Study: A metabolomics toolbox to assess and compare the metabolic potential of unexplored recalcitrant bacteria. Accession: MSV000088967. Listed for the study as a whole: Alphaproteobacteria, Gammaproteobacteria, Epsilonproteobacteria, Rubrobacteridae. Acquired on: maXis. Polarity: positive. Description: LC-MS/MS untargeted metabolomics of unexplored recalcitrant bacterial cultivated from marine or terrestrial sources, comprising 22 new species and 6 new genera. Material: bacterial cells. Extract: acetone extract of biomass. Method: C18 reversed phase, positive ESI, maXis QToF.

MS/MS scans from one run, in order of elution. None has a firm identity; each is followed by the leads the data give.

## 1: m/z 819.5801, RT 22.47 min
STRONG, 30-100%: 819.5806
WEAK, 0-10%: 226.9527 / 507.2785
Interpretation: Ion formula probably C42H84NaO13+. This ion alone may not settle the call.

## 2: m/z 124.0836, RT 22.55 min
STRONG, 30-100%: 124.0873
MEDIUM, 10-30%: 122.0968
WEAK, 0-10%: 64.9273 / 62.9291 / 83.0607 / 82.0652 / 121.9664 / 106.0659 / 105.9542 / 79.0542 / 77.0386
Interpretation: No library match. No confident formula.

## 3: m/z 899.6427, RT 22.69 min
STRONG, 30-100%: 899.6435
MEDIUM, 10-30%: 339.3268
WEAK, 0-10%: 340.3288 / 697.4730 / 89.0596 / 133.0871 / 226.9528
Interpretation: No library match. No confident formula. Fragments with one fitting formula: 133.0871 C6H13O3+, 89.0596 C4H9O2+.

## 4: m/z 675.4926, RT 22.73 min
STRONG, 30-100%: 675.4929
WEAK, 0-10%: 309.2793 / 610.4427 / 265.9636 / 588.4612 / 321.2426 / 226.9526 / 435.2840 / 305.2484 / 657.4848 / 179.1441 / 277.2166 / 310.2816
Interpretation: Likely formula C37H68N2O7 ([M+Na]+, ion C37H68N2NaO7+). Confidence 0.80.
Ranked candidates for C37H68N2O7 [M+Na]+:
- CC(C)CCCCCCCC=CCCC(=O)OC(CCCCCCCCCCCC(C)C)CC(=O)NCC(=O)NC(CO)C(=O)O (44%)
- CCCCCC=CCCCCCCCC(=O)OC(CCCCCCCC)CCCCCCCC(=O)NCC(=O)NC(CO)C(=O)O (15%)
- none of these (41%)
Assigned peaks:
- 179.1441 C12H19O+
- 277.2166 C18H29O2+
- 305.2484 C20H33O2+
- 309.2793 C20H37O2+
- 657.4848 C37H66N2NaO6+ (loss of H2O)
- 675.4929 C37H68N2NaO7+ precursor

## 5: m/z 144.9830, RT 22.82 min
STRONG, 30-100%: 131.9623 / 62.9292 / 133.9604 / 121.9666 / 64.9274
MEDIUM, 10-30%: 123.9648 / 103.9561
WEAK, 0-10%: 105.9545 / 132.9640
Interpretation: Reads as inorganic or metal-containing ion. Confidence 0.80.

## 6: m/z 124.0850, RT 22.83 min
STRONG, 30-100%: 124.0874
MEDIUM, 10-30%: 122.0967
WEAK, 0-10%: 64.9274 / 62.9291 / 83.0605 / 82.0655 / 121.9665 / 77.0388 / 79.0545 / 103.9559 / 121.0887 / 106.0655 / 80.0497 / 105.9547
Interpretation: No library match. No confident formula.

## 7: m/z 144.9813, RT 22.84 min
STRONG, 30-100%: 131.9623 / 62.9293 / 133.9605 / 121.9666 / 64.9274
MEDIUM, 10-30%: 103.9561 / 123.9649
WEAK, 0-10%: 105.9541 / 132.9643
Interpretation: Reads as inorganic or metal-containing ion. Confidence 0.80.

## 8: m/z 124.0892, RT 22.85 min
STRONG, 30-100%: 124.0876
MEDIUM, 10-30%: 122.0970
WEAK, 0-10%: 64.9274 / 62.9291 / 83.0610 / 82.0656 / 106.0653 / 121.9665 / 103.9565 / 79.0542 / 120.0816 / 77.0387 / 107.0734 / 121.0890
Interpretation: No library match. No confident formula. Fragments with one fitting formula: 83.0610 C4H7N2+, 82.0656 C5H8N+, 79.0542 C6H7+.

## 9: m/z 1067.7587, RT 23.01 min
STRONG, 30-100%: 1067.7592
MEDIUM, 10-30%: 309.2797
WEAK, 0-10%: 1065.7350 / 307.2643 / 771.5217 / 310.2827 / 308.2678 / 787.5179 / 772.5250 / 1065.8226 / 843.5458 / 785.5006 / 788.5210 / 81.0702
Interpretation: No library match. No confident formula. Fragments with one fitting formula: 81.0702 C6H9+.

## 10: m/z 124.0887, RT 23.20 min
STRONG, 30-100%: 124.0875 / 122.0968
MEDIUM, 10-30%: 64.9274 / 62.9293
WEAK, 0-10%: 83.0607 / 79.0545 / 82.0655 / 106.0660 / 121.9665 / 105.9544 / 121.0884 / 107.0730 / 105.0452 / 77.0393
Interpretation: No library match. No confident formula. Fragments with one fitting formula: 83.0607 C4H7N2+, 82.0655 C5H8N+, 79.0545 C6H7+.

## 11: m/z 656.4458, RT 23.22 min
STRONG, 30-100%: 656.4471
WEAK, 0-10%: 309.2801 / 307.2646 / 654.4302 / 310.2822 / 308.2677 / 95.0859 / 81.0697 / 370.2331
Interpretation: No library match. No confident formula. Fragments with one fitting formula: 95.0859 C7H11+, 81.0697 C6H9+.

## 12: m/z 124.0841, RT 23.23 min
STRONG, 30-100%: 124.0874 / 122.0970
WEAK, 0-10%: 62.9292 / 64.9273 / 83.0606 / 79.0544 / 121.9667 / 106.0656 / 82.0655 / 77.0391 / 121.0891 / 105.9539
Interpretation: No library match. No confident formula.

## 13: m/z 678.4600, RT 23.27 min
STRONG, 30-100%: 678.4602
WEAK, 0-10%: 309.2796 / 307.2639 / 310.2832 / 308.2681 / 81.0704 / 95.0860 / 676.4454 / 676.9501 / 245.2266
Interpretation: Ion formula probably C39H60N5O5+. A better scan would help confirm this. Confidence 0.69.
Assigned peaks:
- 81.0704 C6H9+
- 95.0860 C7H11+
- 245.2266 C18H29+
- 307.2639 C20H35O2+
- 309.2796 C20H37O2+
- 678.4602 C39H60N5O5+ precursor

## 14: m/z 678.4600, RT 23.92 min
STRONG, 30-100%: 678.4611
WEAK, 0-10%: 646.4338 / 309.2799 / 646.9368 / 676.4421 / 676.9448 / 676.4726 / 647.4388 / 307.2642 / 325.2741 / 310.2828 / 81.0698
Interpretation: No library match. No confident formula. Neutral losses: CH4O to 646.4338. Fragments with one fitting formula: 81.0698 C6H9+.

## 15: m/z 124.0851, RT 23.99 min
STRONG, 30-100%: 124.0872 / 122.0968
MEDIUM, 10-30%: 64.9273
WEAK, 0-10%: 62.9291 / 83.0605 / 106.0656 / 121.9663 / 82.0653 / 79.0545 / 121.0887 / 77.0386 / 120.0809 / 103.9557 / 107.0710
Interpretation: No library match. No confident formula. Fragments with one fitting formula: 82.0653 C5H8N+.

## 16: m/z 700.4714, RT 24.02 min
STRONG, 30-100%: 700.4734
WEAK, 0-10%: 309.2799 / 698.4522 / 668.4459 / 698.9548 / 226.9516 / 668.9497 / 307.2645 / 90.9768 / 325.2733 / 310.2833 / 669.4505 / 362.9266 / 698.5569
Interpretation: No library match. No confident formula. Neutral losses: CH4O to 668.4459.

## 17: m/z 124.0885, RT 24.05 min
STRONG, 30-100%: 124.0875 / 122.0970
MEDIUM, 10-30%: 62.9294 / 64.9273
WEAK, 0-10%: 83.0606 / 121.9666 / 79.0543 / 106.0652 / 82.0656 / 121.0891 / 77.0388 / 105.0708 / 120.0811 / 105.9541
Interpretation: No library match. No confident formula. Fragments with one fitting formula: 83.0606 C4H7N2+, 79.0543 C6H7+.

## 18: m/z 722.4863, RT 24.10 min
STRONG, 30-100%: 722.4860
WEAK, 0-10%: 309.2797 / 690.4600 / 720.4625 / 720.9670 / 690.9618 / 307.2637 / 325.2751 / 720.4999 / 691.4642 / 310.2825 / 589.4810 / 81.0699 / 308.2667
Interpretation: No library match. No confident formula. Neutral losses: CH4O to 690.4600. Fragments with one fitting formula: 81.0699 C6H9+.

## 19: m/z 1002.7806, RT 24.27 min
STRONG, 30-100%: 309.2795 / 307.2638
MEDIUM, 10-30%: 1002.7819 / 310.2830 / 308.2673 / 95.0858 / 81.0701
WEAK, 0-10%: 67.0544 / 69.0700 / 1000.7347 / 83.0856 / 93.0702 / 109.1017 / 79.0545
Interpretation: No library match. No confident formula. Fragments with one fitting formula: 95.0858 C7H11+, 83.0856 C6H11+, 81.0701 C6H9+, 69.0700 C5H9+, 67.0544 C5H7+.

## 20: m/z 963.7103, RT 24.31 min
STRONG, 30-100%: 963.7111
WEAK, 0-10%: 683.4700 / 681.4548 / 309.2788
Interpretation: Ion formula probably C54H100NaO12+. A better scan would help confirm this. Confidence 0.71.
Assigned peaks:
- 683.4700 C36H68NaO10+
- 963.7111 C54H100NaO12+ precursor

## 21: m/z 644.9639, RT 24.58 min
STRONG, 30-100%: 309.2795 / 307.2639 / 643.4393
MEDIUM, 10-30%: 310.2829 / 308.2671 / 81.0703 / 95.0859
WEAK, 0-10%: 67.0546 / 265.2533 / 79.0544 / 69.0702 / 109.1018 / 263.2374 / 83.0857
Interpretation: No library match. No confident formula. Fragments with one fitting formula: 109.1018 C8H13+, 95.0859 C7H11+, 83.0857 C6H11+, 81.0703 C6H9+, 79.0544 C6H7+, 69.0702 C5H9+, 67.0546 C5H7+.

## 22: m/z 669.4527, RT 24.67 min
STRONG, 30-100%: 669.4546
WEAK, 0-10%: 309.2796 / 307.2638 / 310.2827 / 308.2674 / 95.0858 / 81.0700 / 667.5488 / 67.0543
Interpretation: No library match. No confident formula. Fragments with one fitting formula: 95.0858 C7H11+, 81.0700 C6H9+, 67.0543 C5H7+.

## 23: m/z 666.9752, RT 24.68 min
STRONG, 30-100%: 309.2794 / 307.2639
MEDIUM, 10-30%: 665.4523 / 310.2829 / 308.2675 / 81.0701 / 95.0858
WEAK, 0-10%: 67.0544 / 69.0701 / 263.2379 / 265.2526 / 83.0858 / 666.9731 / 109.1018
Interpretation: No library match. No confident formula. Fragments with one fitting formula: 95.0858 C7H11+, 81.0701 C6H9+, 69.0701 C5H9+, 67.0544 C5H7+.

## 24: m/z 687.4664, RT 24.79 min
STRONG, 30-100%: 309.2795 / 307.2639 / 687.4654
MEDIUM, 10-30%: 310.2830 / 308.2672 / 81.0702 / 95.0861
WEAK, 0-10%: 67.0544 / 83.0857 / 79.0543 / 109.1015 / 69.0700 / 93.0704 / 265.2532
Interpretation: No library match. No confident formula. Fragments with one fitting formula: 109.1015 C8H13+, 95.0861 C7H11+, 83.0857 C6H11+, 81.0702 C6H9+, 79.0543 C6H7+, 67.0544 C5H7+.

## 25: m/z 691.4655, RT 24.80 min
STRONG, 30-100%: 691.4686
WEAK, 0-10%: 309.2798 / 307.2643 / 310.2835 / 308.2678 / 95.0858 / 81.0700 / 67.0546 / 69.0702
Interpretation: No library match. No confident formula. Fragments with one fitting formula: 95.0858 C7H11+, 81.0700 C6H9+, 69.0702 C5H9+, 67.0546 C5H7+.

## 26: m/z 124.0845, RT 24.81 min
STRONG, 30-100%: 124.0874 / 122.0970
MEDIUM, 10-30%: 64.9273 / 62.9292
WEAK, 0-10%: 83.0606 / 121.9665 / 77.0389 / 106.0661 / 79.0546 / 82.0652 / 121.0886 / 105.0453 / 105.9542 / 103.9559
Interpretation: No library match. No confident formula.

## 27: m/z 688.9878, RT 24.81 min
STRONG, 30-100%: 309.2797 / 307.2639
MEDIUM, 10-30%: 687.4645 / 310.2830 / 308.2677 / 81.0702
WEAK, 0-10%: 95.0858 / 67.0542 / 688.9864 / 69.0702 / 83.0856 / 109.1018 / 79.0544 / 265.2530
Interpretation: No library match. No confident formula. Fragments with one fitting formula: 95.0858 C7H11+, 81.0702 C6H9+, 69.0702 C5H9+, 67.0542 C5H7+.

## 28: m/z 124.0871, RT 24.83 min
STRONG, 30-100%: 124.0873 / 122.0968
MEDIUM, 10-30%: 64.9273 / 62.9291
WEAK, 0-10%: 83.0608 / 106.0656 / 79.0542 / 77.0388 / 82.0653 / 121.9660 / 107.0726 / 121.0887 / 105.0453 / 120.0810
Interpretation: Ion formula probably C6H10N3+. This spectrum alone may not be enough to confirm it.

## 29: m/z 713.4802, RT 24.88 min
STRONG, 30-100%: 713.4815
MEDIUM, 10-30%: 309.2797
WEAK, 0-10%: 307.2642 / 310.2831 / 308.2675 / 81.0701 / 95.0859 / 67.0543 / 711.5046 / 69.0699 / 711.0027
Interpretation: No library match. No confident formula. Fragments with one fitting formula: 95.0859 C7H11+, 81.0701 C6H9+, 69.0699 C5H9+, 67.0543 C5H7+.
